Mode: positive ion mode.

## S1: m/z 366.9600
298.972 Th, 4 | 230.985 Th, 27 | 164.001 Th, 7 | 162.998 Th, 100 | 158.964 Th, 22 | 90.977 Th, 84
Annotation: Reads as inorganic or metal-containing ion. It comes off at 7.4 min.

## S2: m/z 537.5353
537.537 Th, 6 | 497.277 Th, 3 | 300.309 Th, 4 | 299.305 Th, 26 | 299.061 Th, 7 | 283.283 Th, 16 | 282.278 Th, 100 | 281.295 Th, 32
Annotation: [M+H]+ of C34H68N2O2; a weak lead is N-[2-(hexadecanoylamino)ethyl]hexadecanamide, CCCCCCCCCCCCCCCC(=O)NCCNC(=O)CCCCCCCCCCCCCCC or something close to it. It comes off at 6.6 min.
Annotated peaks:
  281.295 C18H37N2+
  282.278 C18H36NO+
  299.305 C18H39N2O+
  537.537 C34H69N2O2+ (precursor)
Chance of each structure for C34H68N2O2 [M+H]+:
  N-[2-(hexadecanoylamino)ethyl]hexadecanamide, CCCCCCCCCCCCCCCC(=O)NCCNC(=O)CCCCCCCCCCCCCCC 0.68
  something else 0.32

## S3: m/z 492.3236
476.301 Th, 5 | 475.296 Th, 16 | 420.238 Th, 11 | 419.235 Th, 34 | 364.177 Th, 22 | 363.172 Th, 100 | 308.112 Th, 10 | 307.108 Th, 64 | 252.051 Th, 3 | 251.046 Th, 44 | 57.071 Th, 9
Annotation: Tentatively bis(2,4-ditert-butylphenyl) hydrogen phosphate, CC(C)(C)c1ccc(OP(=O)(O)Oc2ccc(C(C)(C)C)cc2C(C)(C)C)c(C(C)(C)C)c1 (C28H43O4P, [M+NH4]+). It comes off at 6.7 min.
Annotated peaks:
  57.071 C4H9+
  251.046 C12H12O4P+
  307.108 C16H20O4P+
  363.172 C20H28O4P+
  419.235 C24H36O4P+ loss of C4H11N
  475.296 C28H44O4P+ loss of NH3
Chance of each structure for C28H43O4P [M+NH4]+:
  bis(2,4-ditert-butylphenyl) hydrogen phosphate, CC(C)(C)c1ccc(OP(=O)(O)Oc2ccc(C(C)(C)C)cc2C(C)(C)C)c(C(C)(C)C)c1 0.64
  bis(2,6-ditert-butylphenyl) hydrogen phosphate, CC(C)(C)c1cccc(C(C)(C)C)c1OP(=O)(O)Oc1c(C(C)(C)C)cccc1C(C)(C)C 0.04
  bis(3,5-ditert-butylphenyl) hydrogen phosphate, CC(C)(C)c1cc(OP(=O)(O)Oc2cc(C(C)(C)C)cc(C(C)(C)C)c2)cc(C(C)(C)C)c1 0.03
  something else 0.29

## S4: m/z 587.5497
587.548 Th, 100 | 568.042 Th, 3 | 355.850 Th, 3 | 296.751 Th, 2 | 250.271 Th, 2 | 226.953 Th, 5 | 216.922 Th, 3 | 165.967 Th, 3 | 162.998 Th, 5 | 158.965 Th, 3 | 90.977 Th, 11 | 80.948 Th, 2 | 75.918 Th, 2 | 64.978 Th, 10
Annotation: Reads as inorganic or metal-containing ion. It comes off at 7.3 min.

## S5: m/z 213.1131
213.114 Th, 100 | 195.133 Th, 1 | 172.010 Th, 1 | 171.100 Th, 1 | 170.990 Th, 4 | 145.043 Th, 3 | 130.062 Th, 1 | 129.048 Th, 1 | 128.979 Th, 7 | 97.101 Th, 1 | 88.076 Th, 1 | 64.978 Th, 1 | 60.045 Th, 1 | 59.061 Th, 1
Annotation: Best ion formula, uncertain: C12H13N4+. Another ion of the same compound would help confirm this. It comes off at 7.4 min.

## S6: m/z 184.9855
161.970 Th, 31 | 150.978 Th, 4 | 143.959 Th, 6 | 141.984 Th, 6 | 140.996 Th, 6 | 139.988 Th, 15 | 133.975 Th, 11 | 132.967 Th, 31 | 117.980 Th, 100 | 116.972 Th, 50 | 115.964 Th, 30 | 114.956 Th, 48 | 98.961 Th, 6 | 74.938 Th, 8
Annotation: Reads as inorganic or metal-containing ion. It comes off at 6.9 min.

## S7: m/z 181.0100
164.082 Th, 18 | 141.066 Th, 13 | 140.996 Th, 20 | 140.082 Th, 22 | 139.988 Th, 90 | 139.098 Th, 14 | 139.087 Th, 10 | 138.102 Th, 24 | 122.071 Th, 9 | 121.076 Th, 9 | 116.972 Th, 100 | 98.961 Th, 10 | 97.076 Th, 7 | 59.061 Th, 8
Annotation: Unknown. It comes off at 7.2 min.

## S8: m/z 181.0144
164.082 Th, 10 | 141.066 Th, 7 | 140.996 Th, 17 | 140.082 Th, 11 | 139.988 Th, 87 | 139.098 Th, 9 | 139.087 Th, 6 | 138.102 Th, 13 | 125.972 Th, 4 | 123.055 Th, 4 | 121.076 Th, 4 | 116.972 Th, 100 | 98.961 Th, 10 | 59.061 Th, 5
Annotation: Reads as nickel adduct ion (NiC6H9N3+). It comes off at 7.0 min.

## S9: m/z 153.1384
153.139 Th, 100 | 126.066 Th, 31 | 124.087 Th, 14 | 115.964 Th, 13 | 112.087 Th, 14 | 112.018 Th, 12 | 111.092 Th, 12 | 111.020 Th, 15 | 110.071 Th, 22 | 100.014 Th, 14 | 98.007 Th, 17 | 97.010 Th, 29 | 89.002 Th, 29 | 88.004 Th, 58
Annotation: Best ion formula, uncertain: C9H17N2+. Another ion of the same compound would help confirm this. Much of the strong signal is not assigned to this ion. It comes off at 6.9 min.

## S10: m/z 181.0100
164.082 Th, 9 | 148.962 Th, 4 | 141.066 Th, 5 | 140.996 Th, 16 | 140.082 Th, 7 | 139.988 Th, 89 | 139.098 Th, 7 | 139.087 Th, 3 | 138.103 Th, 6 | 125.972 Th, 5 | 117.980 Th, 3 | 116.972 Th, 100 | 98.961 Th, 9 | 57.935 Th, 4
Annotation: Reads as inorganic or metal-containing ion. A better scan would help confirm this. It comes off at 6.8 min.

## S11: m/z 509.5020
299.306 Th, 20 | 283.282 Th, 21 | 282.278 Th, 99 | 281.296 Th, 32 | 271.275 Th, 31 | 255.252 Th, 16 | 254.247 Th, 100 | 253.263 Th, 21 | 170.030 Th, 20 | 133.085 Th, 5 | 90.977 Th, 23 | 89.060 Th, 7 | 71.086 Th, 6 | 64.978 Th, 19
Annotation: [M+H]+ of C32H64N2O2; probably N-[2-(tetradecanoylamino)ethyl]hexadecanamide, CCCCCCCCCCCCCCCC(=O)NCCNC(=O)CCCCCCCCCCCCC or a near isomer. It comes off at 7.2 min.
Annotated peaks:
  71.086 C5H11+
  253.263 C16H33N2+
  254.247 C16H32NO+
  271.275 C16H35N2O+
  281.296 C18H37N2+
  282.278 C18H36NO+
  299.306 C18H39N2O+
Chance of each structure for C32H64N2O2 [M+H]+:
  N-[2-(tetradecanoylamino)ethyl]hexadecanamide, CCCCCCCCCCCCCCCC(=O)NCCNC(=O)CCCCCCCCCCCCC 0.76
  something else 0.24

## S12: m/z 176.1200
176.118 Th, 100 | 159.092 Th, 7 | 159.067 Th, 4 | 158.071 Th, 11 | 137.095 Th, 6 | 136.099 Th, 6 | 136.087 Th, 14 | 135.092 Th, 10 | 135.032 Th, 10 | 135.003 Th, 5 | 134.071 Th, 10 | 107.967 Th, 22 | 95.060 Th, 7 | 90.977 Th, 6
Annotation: Best ion formula, uncertain: C10H14N3+. It comes off at 7.4 min.
Annotated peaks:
  95.060 C5H7N2+ loss of C5H7N
  134.071 C7H8N3+ loss of C3H6
  135.092 C8H11N2+ loss of C2H3N
  136.087 C7H10N3+ loss of C3H4
  136.099 C8H12N2+•
  137.095 C7H11N3+•
  159.092 C10H11N2+ loss of NH3
  176.118 C10H14N3+ (precursor)

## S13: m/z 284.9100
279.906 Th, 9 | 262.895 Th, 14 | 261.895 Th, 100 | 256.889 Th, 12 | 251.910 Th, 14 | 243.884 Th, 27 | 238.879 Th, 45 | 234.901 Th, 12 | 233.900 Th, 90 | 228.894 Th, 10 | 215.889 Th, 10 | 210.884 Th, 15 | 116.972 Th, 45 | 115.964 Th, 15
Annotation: Reads as inorganic or metal-containing ion. It comes off at 6.6 min.

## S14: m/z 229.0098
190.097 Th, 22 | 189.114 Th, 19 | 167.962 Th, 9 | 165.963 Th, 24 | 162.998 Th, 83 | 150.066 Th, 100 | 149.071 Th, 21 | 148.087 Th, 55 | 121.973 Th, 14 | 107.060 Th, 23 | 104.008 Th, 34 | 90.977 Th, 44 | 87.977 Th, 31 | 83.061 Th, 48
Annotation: Reads as inorganic or metal-containing ion. A better scan would help confirm this. It comes off at 6.8 min.

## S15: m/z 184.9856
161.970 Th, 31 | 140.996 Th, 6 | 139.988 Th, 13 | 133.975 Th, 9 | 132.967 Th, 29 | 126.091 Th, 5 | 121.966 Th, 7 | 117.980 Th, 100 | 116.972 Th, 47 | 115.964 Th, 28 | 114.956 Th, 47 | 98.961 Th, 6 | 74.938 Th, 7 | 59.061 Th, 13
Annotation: Reads as inorganic or metal-containing ion. It comes off at 7.4 min.

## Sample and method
Source: Rattus norvegicus
MS platform: Q Exactive
Material: feces
Dataset: ONR RatStudy
Repository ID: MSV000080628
